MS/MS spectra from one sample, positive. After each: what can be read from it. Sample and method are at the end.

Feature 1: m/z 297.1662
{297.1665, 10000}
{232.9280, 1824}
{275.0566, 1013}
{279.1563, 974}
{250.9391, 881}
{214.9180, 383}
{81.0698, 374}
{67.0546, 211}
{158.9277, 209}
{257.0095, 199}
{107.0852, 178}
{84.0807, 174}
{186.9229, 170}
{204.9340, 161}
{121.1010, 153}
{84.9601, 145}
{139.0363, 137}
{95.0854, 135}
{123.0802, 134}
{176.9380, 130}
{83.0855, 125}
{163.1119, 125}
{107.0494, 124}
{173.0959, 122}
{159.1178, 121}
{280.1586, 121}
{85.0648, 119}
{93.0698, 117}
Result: Ion C14H26NaO5+, likely [M+Na]+ of C14H26O5; structure open. Eluted at 3.2 min.

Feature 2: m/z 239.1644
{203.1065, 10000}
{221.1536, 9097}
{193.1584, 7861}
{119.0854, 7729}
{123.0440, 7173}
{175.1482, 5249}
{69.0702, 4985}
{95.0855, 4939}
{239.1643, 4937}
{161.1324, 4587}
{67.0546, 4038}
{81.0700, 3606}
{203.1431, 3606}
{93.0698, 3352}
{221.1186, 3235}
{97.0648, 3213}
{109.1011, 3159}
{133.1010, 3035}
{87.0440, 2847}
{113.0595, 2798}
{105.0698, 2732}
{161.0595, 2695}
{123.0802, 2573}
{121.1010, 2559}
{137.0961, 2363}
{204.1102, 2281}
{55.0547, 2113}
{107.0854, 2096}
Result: Ion C14H23O3+, likely [M+H]+ of C14H22O3; structure open. This scan alone may not settle the call. Eluted at 3.2 min.
Peaks:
  55.0547 = C4H7+ (loss of C10H16O3)
  67.0546 = C5H7+ (loss of C9H16O3)
  69.0702 = C5H9+ (loss of C9H14O3)
  81.0700 = C6H9+ (loss of C8H14O3)
  87.0440 = C4H7O2+ (loss of C10H16O)
  93.0698 = C7H9+ (loss of C7H14O3)
  95.0855 = C7H11+ (loss of C7H12O3)
  97.0648 = C6H9O+ (loss of C8H14O2)
  105.0698 = C8H9+ (loss of C6H14O3)
  107.0854 = C8H11+ (loss of C6H12O3)
  109.1011 = C8H13+ (loss of C6H10O3)
  113.0595 = C6H9O2+ (loss of C8H14O)
  119.0854 = C9H11+ (loss of C5H12O3)
  121.1010 = C9H13+ (loss of C5H10O3)
  123.0440 = C7H7O2+ (loss of C7H16O)
  123.0802 = C8H11O+ (loss of C6H12O2)
  133.1010 = C10H13+ (loss of C4H10O3)
  137.0961 = C9H13O+ (loss of C5H10O2)
  161.1324 = C12H17+ (loss of C2H6O3)
  175.1482 = C13H19+ (loss of CH2O2 + H2O)
  193.1584 = C13H21O+ (loss of CH2O2)
  203.1431 = C14H19O+ (loss of 2 H2O)
  221.1536 = C14H21O2+ (loss of H2O)
  239.1643 = C14H23O3+ (precursor)

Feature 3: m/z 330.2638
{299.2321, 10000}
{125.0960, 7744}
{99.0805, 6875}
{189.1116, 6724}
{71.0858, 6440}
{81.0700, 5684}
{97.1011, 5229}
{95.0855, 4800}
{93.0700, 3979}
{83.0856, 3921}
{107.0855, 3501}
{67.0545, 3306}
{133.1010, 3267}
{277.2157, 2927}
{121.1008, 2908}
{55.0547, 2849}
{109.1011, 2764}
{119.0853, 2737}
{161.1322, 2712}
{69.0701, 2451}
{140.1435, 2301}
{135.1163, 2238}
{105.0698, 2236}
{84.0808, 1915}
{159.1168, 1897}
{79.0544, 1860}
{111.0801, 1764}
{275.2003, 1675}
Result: Composition C18H36NO4+; not identified further. Eluted at 3.2 min.
Peaks:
  55.0547 = C4H7+
  67.0545 = C5H7+
  69.0701 = C5H9+
  71.0858 = C5H11+
  79.0544 = C6H7+
  81.0700 = C6H9+
  83.0856 = C6H11+
  93.0700 = C7H9+
  95.0855 = C7H11+
  97.1011 = C7H13+
  99.0805 = C6H11O+
  105.0698 = C8H9+
  107.0855 = C8H11+
  109.1011 = C8H13+
  111.0801 = C7H11O+
  119.0853 = C9H11+
  121.1008 = C9H13+
  125.0960 = C8H13O+
  133.1010 = C10H13+ (loss of C8H23NO4)
  135.1163 = C10H15+ (loss of C8H21NO4)
  159.1168 = C12H15+ (loss of C6H21NO4)
  161.1322 = C12H17+ (loss of C6H19NO4)
  189.1116 = C9H17O4+ (loss of C9H19N)
  277.2157 = C18H29O2+ (loss of 2 H2O + NH3)

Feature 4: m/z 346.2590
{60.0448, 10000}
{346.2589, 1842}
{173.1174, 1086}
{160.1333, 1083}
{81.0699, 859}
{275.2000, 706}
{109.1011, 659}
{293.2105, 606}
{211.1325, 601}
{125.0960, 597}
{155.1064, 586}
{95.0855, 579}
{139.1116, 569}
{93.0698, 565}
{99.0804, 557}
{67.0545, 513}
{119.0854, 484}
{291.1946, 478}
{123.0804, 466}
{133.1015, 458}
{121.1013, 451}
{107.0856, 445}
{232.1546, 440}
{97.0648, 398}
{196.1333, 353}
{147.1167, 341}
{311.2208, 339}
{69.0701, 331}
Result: Best ion formula, uncertain: C18H36NO5+. This scan alone may not settle the call. Eluted at 3.2 min.
Peaks:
  60.0448 = C2H6NO+
  67.0545 = C5H7+
  81.0699 = C6H9+
  93.0698 = C7H9+
  95.0855 = C7H11+
  99.0804 = C6H11O+
  107.0856 = C8H11+
  109.1011 = C8H13+
  119.0854 = C9H11+
  121.1013 = C9H13+
  123.0804 = C8H11O+
  125.0960 = C8H13O+
  133.1015 = C10H13+
  139.1116 = C9H15O+
  155.1064 = C9H15O2+ (loss of C9H21NO3)
  160.1333 = C8H18NO2+ (loss of C10H18O3)
  173.1174 = C9H17O3+ (loss of C9H19NO2)
  232.1546 = C11H22NO4+ (loss of C7H14O)
  275.2000 = C18H27O2+ (loss of H9NO3)
  293.2105 = C18H29O3+ (loss of 2 H2O + NH3)
  346.2589 = C18H36NO5+ (precursor)

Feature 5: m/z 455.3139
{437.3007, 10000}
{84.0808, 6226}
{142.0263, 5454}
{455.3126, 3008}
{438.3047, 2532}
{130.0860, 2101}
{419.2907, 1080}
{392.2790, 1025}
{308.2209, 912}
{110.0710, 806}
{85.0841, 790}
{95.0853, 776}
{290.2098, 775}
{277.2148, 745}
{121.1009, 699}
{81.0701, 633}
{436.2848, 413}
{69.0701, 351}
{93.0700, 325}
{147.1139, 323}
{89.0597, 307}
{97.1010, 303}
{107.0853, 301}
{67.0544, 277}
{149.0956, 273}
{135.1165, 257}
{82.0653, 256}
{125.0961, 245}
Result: Fragments with one fitting formula: 121.1009 C9H13+, 95.0853 C7H11+, 84.0808 C5H10N+, 81.0701 C6H9+. Commonly read as 84.0808 (lysine or pipecolate immonium), though other structures fit. Eluted at 3.2 min.

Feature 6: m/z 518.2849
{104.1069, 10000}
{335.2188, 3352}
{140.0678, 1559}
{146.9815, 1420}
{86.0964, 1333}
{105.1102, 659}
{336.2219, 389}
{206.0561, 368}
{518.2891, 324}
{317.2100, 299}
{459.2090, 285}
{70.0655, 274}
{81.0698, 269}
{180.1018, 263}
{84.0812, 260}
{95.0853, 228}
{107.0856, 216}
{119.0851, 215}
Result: Ion C23H46NNaO8P+, likely [M+Na]+ of C23H46NO8P; structure open. Class: Glycerophospholipids. Eluted at 3.2 min.
Peaks:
  86.0964 = C5H12N+
  104.1069 = C5H14NO+
  140.0678 = C5H11NNaO2+
  146.9815 = C2H5NaO4P+
  335.2188 = C18H32NaO4+ (loss of C5H14NO4P)
  518.2891 = C23H46NNaO8P+ (precursor)

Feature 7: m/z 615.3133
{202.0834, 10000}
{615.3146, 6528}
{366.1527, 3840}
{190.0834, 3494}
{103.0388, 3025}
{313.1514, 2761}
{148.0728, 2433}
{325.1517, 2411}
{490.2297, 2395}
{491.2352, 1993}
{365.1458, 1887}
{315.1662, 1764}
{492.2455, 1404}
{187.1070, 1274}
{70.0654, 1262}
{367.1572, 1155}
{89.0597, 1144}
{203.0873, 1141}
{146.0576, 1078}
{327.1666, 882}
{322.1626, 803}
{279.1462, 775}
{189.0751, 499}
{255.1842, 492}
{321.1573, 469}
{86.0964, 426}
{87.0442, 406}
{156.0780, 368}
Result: [M+Na]+ of C33H44N4O6; best candidate, uncertain: Urobilinogen, CCC1=C(C)C(Cc2[nH]c(Cc3[nH]c(CC4NC(=O)C(C)=C4CC)c(C)c3CCC(=O)O)c(CCC(=O)O)c2C)NC1=O. Class: Tetrapyrroles and derivatives. Eluted at 3.2 min.
Chance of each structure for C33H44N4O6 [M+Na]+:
  0.62 Urobilinogen, CCC1=C(C)C(Cc2[nH]c(Cc3[nH]c(CC4NC(=O)C(C)=C4CC)c(C)c3CCC(=O)O)c(CCC(=O)O)c2C)NC1=O
  0.04 CCC1=C(C)C(Cc2[nH]c(Cc3[nH]c(CC4NC(=O)C(CC)=C4C)c(C)c3CCC(=O)O)c(CCC(=O)O)c2C)NC1=O
  0.34 other
Peaks:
  70.0654 = C4H8N+
  86.0964 = C5H12N+
  87.0442 = C4H7O2+
  103.0388 = C4H7O3+
  146.0576 = C7H9NNaO+
  148.0728 = C7H11NNaO+
  187.1070 = C8H15N2O3+
  491.2352 = C32H31N2O3+ (loss of CH13N2NaO3)
  615.3146 = C33H44N4NaO6+ (precursor)

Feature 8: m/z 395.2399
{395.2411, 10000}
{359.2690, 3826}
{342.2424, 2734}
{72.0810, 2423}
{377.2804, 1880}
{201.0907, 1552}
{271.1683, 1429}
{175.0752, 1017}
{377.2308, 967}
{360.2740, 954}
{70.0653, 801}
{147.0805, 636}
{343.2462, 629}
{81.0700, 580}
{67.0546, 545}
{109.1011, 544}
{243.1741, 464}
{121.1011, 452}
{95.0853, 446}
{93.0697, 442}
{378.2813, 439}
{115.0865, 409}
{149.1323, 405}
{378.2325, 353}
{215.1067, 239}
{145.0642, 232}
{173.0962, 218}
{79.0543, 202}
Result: Precursor loses H2O to 377.2308. Fragments with one fitting formula: 149.1323 C11H17+, 121.1011 C9H13+, 115.0865 C5H11N2O+, 109.1011 C8H13+, 95.0853 C7H11+, 93.0697 C7H9+, 81.0700 C6H9+, 79.0543 C6H7+, 72.0810 C4H10N+, 70.0653 C4H8N+, 67.0546 C5H7+. Commonly read as 70.0653 (proline immonium), though other structures fit. Eluted at 3.2 min.

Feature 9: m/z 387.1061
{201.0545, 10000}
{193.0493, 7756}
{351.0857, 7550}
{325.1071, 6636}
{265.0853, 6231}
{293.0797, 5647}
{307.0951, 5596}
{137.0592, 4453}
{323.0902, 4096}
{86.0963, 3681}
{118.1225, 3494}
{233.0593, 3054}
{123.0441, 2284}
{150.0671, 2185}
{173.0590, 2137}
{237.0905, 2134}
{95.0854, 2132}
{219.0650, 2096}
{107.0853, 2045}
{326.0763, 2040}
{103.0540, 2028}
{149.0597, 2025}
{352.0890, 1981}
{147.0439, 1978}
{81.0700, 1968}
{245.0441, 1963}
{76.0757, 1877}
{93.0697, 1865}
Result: Precursor loses 2 H2O to 351.0857, CH2O2 + H2O to 323.0902. Fragments with one fitting formula: 118.1225 C6H16NO+, 107.0853 C8H11+, 103.0540 C8H7+, 95.0854 C7H11+, 93.0697 C7H9+, 86.0963 C5H12N+, 81.0700 C6H9+, 76.0757 C3H10NO+. Commonly read as 86.0963 (leucine or isoleucine immonium), though other structures fit. Eluted at 3.3 min.

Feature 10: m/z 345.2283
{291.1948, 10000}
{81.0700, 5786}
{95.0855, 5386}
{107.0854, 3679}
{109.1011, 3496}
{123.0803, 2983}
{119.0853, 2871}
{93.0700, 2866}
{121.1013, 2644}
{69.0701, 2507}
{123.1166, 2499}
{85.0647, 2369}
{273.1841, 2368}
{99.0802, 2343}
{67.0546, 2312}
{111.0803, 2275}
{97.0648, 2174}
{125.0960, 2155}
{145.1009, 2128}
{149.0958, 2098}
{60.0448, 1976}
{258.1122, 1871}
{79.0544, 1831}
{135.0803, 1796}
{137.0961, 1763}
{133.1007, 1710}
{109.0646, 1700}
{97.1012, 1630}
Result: Ion C18H33O6+, likely [M+H]+ of C18H32O6; structure open. Eluted at 3.3 min.
Chance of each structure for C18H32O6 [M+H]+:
  0.06 delta14-10-PhytoF, CCC(O)C=CC1OC(C(O)CCCCCCCC(=O)O)CC1O
  0.05 FA 18:2+4O, CCC(O)C1CC(O)C(C=CC(O)CCCCCCCC(=O)O)O1
  0.04 delta14-9-PhytoF, CCC(O)C=CC(O)C1CC(O)C(CCCCCCCC(=O)O)O1
  0.85 other
Peaks:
  67.0546 = C5H7+
  69.0701 = C5H9+
  79.0544 = C6H7+
  81.0700 = C6H9+
  85.0647 = C5H9O+
  93.0700 = C7H9+
  95.0855 = C7H11+
  97.0648 = C6H9O+
  97.1012 = C7H13+
  99.0802 = C6H11O+
  107.0854 = C8H11+
  109.0646 = C7H9O+
  109.1011 = C8H13+
  111.0803 = C7H11O+
  119.0853 = C9H11+
  121.1013 = C9H13+
  123.0803 = C8H11O+
  123.1166 = C9H15+
  125.0960 = C8H13O+
  133.1007 = C10H13+
  135.0803 = C9H11O+
  137.0961 = C9H13O+
  145.1009 = C11H13+
  149.0958 = C10H13O+ (loss of C8H20O5)
  273.1841 = C18H25O2+ (loss of H8O4)
  291.1948 = C18H27O3+ (loss of 3 H2O)

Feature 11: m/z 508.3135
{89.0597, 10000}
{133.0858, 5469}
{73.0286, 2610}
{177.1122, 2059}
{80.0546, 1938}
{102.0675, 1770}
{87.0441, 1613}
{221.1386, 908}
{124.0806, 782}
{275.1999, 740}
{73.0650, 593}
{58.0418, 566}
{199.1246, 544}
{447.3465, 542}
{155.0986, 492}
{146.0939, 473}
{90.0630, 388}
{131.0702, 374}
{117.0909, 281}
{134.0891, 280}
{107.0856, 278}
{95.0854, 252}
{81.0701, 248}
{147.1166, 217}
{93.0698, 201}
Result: Ion C24H46NO10+, likely [M+NH4]+ of C24H42O10; structure open. Eluted at 3.3 min.
Chance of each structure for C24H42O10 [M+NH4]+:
  0.47 OCCOCCOCCOCCOCCOCCOCCOCCOCCOc1ccccc1
  0.53 other
Peaks:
  73.0286 = C3H5O2+
  73.0650 = C4H9O+
  87.0441 = C4H7O2+
  89.0597 = C4H9O2+
  133.0858 = C6H13O3+
  177.1122 = C8H17O4+
  221.1386 = C10H21O5+
  275.1999 = C18H27O2+

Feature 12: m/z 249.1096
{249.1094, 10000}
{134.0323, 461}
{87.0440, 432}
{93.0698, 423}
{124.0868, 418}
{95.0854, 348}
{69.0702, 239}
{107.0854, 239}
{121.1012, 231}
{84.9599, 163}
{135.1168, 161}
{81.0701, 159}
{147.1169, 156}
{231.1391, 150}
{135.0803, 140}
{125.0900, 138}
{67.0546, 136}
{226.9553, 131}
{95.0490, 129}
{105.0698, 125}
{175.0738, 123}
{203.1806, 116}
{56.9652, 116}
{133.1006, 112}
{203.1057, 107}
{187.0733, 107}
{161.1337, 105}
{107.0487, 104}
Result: Best ion formula, uncertain: C12H18NaO4+. Eluted at 3.3 min.
Peaks:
  67.0546 = C5H7+ (loss of C7H11NaO4)
  69.0702 = C5H9+ (loss of C7H9NaO4)
  81.0701 = C6H9+ (loss of C6H9NaO4)
  87.0440 = C4H7O2+ (loss of C8H11NaO2)
  93.0698 = C7H9+ (loss of C5H9NaO4)
  95.0490 = C6H7O+ (loss of C6H11NaO3)
  95.0854 = C7H11+ (loss of C5H7NaO4)
  105.0698 = C8H9+ (loss of C4H9NaO4)
  107.0487 = C7H7O+ (loss of C5H11NaO3)
  107.0854 = C8H11+ (loss of C4H7NaO4)
  121.1012 = C9H13+ (loss of C3H5NaO4)
  133.1006 = C10H13+ (loss of C2H5NaO4)
  135.0803 = C9H11O+ (loss of C3H7NaO3)
  135.1168 = C10H15+ (loss of C2H3NaO4)
  147.1169 = C11H15+ (loss of CH3NaO4)
  175.0738 = C9H12NaO2+ (loss of C3H6O2)
  187.0733 = C10H12NaO2+ (loss of C2H6O2)
  249.1094 = C12H18NaO4+ (precursor)

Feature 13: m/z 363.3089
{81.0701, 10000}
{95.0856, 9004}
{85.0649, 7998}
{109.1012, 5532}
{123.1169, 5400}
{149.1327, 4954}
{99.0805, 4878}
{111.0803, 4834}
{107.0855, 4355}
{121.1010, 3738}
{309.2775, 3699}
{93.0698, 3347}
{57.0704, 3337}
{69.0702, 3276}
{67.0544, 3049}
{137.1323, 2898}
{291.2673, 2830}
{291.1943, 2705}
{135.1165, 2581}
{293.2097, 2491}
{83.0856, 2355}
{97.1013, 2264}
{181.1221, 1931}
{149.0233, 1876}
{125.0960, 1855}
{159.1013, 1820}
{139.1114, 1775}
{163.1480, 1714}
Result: Precursor loses 3 H2O to 309.2775. Fragments with one fitting formula: 163.1480 C12H19+, 149.1327 C11H17+, 137.1323 C10H17+, 135.1165 C10H15+, 123.1169 C9H15+, 121.1010 C9H13+, 109.1012 C8H13+, 107.0855 C8H11+, 97.1013 C7H13+, 95.0856 C7H11+, 93.0698 C7H9+, 83.0856 C6H11+, 81.0701 C6H9+, 69.0702 C5H9+, 67.0544 C5H7+, 57.0704 C4H9+. Eluted at 3.3 min.

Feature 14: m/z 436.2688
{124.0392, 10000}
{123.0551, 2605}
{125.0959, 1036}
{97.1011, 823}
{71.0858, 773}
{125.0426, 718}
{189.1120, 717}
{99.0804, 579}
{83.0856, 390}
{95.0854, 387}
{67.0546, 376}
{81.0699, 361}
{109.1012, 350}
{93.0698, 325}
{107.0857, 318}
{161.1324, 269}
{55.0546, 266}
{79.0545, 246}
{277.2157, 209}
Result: Fragments with one fitting formula: 97.1011 C7H13+, 71.0858 C5H11+. Eluted at 3.4 min.

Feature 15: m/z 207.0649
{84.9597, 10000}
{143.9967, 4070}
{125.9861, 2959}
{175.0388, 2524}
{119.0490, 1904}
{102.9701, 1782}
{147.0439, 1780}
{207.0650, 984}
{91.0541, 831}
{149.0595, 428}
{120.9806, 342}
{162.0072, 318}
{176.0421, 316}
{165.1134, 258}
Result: Reads as calcium adduct ion (CaC5H15N2O4+). Eluted at 3.4 min.

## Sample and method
Species: Mus musculus
Acquired on: Q Exactive
Study design: Male C57BL/6N mice were exposed to five days of sleep disruption followed by recovery sleep, and fecal metabolomes were compared with control mice at baseline and at days 2 and 4 of recovery. The study asks whether sleep disruption changes the fecal metabolome and microbiome.
Preparation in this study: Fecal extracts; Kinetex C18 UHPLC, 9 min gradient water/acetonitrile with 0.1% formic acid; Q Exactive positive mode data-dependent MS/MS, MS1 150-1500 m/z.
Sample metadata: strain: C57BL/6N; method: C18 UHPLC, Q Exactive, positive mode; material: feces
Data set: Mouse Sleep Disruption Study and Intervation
Keywords: Sleep Disruption
Accession: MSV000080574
